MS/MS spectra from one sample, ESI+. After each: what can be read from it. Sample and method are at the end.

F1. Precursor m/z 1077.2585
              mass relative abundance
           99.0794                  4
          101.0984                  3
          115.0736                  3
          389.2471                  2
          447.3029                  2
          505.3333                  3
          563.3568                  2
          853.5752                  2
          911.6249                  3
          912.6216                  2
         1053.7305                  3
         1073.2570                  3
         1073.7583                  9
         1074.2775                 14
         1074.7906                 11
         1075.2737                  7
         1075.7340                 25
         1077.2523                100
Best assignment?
No annotation. RT 10.8 min.

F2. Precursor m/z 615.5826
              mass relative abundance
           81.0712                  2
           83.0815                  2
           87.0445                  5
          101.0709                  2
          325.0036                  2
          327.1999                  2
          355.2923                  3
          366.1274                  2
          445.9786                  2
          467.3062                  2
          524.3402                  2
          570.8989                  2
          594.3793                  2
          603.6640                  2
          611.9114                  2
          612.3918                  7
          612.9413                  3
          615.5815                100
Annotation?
Tentative composition C38H76N2NaO2+. Another ion of the same compound would help confirm this. RT 10.8 min.

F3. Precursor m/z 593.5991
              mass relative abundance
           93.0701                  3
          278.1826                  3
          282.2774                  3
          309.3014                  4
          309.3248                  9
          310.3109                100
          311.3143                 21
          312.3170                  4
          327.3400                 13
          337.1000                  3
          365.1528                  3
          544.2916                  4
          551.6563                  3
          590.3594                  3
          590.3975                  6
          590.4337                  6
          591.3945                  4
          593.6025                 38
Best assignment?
[M+H]+ of C38H76N2O2; a weak lead is CCCCCCCCCCCCCCCCCC(=O)NCCNC(=O)CCCCCCCCCCCCCCCCC or something close to it. This scan alone may not settle the call. Confidence 0.62. RT 10.9 min.
Candidates for C38H76N2O2 [M+H]+, with the chance of each: CCCCCCCCCCCCCCCCCC(=O)NCCNC(=O)CCCCCCCCCCCCCCCCC 0.62 | CC(C)CCCCCCCCCCCCCCC(=O)NCCNC(=O)CCCCCCCCCCCCCCC(C)C 0.06 | other 0.32

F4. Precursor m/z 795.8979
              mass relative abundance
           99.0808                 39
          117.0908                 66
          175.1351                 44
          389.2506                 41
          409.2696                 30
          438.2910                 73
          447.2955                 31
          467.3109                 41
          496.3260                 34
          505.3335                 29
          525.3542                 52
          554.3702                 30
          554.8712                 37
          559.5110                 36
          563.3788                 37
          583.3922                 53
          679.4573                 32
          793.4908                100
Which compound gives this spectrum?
Fragments with one fitting formula: 99.0808 C6H11O+. RT 10.5 min.

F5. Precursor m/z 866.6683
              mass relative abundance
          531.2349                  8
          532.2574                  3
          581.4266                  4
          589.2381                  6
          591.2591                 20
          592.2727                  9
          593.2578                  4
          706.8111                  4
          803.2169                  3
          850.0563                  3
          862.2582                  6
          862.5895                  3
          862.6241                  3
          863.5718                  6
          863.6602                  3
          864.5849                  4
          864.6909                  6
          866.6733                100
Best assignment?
Tentative composition C48H93NNaO10+. Another ion of the same compound would help confirm this. RT 10.6 min.

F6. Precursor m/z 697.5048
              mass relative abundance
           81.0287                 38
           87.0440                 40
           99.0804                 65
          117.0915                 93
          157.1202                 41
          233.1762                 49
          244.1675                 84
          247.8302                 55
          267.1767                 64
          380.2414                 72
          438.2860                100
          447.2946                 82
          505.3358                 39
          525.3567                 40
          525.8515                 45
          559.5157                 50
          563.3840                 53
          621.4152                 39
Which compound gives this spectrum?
Fragments with one fitting formula: 117.0915 C6H13O2+, 87.0440 C4H7O2+. RT 10.6 min.

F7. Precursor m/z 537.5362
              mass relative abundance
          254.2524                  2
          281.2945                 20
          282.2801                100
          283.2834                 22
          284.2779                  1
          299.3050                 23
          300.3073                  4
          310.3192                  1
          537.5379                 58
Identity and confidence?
[M+H]+ of C34H68N2O2; a weak lead is N-[2-(hexadecanoylamino)ethyl]hexadecanamide, CCCCCCCCCCCCCCCC(=O)NCCNC(=O)CCCCCCCCCCCCCCC or something close to it. Likely class: Fatty Acyls. Confidence 0.68. RT 10.5 min.
Candidates for C34H68N2O2 [M+H]+, with the chance of each: N-[2-(hexadecanoylamino)ethyl]hexadecanamide, CCCCCCCCCCCCCCCC(=O)NCCNC(=O)CCCCCCCCCCCCCCC 0.68 | other 0.32

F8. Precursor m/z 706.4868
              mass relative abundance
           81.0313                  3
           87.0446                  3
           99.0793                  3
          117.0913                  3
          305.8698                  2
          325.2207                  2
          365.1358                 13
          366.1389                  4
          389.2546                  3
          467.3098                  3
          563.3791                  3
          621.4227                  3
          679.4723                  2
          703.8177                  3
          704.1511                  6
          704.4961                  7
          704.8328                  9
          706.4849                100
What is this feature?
Losses from the precursor: HCN to 679.4723. Fragments with one fitting formula: 117.0913 C6H13O2+, 87.0446 C4H7O2+. RT 10.5 min.

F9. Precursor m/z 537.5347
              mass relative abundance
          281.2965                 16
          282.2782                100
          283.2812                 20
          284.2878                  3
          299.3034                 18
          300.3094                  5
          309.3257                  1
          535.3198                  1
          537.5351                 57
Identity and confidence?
[M+H]+ of C34H68N2O2; a weak lead is N-[2-(hexadecanoylamino)ethyl]hexadecanamide, CCCCCCCCCCCCCCCC(=O)NCCNC(=O)CCCCCCCCCCCCCCC or something close to it. Likely class: Fatty Acyls. Confidence 0.68. RT 10.4 min.
Candidates for C34H68N2O2 [M+H]+, with the chance of each: N-[2-(hexadecanoylamino)ethyl]hexadecanamide, CCCCCCCCCCCCCCCC(=O)NCCNC(=O)CCCCCCCCCCCCCCC 0.68 | other 0.32

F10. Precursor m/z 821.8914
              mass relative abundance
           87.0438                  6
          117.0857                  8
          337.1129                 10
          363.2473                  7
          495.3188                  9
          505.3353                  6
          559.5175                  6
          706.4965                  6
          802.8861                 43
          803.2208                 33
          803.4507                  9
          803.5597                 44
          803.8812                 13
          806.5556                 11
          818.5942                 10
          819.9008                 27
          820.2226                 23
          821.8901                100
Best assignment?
Losses from the precursor: H2O to 803.8812. Fragments with one fitting formula: 87.0438 C4H7O2+. RT 10.6 min.

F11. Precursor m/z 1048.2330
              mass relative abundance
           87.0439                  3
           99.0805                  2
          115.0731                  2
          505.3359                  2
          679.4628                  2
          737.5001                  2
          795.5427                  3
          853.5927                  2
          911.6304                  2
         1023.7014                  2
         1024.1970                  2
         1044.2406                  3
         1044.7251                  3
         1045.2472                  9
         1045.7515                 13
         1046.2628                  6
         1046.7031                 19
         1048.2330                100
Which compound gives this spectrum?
Fragments with one fitting formula: 99.0805 C6H11O+, 87.0439 C4H7O2+. RT 10.5 min.

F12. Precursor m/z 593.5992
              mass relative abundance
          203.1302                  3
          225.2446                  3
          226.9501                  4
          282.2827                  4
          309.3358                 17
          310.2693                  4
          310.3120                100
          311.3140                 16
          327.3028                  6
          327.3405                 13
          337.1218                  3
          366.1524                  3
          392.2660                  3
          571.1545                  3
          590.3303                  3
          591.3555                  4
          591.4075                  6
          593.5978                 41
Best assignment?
Tentative composition C38H77N2O2+. RT 10.9 min.

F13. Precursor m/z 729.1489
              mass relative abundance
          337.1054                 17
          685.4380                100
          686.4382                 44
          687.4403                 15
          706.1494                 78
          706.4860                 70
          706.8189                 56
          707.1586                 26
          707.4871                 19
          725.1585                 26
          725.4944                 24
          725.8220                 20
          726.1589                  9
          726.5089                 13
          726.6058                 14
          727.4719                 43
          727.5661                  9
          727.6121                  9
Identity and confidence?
No confident match or formula. RT 10.6 min.

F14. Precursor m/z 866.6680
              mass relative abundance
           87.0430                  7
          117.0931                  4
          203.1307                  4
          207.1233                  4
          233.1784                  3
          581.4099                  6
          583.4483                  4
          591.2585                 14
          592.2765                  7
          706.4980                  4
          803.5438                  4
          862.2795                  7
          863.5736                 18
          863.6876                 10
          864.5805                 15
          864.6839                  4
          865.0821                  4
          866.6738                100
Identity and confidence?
Tentative composition C48H93NNaO10+. Another ion of the same compound would help confirm this. RT 10.6 min.

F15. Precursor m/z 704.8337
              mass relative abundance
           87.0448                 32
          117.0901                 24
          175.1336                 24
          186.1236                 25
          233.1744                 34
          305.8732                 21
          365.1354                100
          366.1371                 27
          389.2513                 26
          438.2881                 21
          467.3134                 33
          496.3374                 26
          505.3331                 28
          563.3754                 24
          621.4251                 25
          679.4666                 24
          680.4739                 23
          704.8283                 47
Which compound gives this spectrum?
Fragments with one fitting formula: 87.0448 C4H7O2+. RT 10.5 min.

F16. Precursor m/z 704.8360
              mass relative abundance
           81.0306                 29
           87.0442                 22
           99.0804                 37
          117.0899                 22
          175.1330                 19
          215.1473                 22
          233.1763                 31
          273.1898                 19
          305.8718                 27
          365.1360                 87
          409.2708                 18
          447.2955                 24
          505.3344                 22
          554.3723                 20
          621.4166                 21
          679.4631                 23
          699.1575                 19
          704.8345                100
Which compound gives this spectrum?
Fragments with one fitting formula: 87.0442 C4H7O2+. RT 10.5 min.

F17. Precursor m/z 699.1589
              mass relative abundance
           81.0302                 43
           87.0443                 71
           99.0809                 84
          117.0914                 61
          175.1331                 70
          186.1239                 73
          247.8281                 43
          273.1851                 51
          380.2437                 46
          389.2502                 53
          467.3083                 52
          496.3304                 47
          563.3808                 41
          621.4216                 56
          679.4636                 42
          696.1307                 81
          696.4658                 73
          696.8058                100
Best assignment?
Fragments with one fitting formula: 117.0914 C6H13O2+, 99.0809 C6H11O+, 87.0443 C4H7O2+. RT 10.5 min.

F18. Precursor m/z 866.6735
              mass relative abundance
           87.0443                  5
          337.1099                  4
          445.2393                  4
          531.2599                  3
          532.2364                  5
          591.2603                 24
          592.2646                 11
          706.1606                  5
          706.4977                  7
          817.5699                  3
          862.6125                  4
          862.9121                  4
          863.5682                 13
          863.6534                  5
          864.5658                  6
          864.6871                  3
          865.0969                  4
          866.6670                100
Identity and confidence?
Tentative composition C48H93NNaO10+. Another ion of the same compound would help confirm this. RT 10.6 min.

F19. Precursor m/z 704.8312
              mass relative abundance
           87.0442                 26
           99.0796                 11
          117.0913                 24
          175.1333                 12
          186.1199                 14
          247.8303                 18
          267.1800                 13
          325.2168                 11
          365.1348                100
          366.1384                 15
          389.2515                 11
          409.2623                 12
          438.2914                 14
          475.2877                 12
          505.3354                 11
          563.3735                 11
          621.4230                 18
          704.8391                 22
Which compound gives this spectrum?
Fragments with one fitting formula: 117.0913 C6H13O2+, 87.0442 C4H7O2+. RT 10.5 min.

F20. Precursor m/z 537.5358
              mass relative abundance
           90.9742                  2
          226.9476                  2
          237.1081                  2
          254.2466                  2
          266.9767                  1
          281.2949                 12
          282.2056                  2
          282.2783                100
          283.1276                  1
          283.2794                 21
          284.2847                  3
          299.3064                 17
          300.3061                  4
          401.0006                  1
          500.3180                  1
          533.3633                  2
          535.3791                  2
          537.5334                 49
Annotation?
[M+H]+ of C34H68N2O2; a weak lead is N-[2-(hexadecanoylamino)ethyl]hexadecanamide, CCCCCCCCCCCCCCCC(=O)NCCNC(=O)CCCCCCCCCCCCCCC or something close to it. This scan alone may not settle the call. Confidence 0.70. RT 10.4 min.
Candidates for C34H68N2O2 [M+H]+, with the chance of each: N-[2-(hexadecanoylamino)ethyl]hexadecanamide, CCCCCCCCCCCCCCCC(=O)NCCNC(=O)CCCCCCCCCCCCCCC 0.70 | other 0.30

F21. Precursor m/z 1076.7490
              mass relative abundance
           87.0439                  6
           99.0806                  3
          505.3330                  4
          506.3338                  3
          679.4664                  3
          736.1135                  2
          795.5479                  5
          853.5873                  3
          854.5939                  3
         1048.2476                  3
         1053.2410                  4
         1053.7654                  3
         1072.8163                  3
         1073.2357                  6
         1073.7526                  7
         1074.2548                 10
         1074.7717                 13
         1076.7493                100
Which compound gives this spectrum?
Fragments with one fitting formula: 99.0806 C6H11O+, 87.0439 C4H7O2+. RT 10.8 min.

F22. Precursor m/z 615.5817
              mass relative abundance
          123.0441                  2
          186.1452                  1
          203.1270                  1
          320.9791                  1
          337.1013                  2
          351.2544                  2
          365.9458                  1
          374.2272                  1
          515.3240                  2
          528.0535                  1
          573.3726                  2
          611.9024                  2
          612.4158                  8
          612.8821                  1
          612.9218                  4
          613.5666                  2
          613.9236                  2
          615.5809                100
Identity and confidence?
Tentative composition C38H76N2NaO2+. Another ion of the same compound would help confirm this. RT 10.8 min.

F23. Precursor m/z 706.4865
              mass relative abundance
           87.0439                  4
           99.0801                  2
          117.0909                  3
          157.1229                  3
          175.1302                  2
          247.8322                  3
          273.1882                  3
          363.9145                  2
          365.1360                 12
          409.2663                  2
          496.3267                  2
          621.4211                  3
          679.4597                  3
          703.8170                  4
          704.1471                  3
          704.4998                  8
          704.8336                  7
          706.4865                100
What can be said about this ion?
Fragments with one fitting formula: 157.1229 C9H17O2+, 87.0439 C4H7O2+. RT 10.5 min.

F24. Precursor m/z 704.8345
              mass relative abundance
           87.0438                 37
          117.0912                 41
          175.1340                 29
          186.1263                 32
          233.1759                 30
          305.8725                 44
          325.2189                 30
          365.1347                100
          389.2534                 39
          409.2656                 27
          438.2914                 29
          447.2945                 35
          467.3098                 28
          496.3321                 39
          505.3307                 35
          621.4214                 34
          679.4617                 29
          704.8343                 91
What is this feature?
Fragments with one fitting formula: 117.0912 C6H13O2+, 87.0438 C4H7O2+. RT 10.5 min.

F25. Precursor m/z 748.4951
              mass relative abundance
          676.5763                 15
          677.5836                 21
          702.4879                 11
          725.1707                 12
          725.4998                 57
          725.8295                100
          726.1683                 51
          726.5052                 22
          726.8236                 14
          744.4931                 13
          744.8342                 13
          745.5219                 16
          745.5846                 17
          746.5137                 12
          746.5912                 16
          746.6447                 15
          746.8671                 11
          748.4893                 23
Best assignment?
Losses from the precursor: CH2O2 to 702.4879. RT 10.8 min.

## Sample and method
Source: Homo sapiens
Instrument: maXis
Material: feces
Dataset: Danone fermentation study
Repository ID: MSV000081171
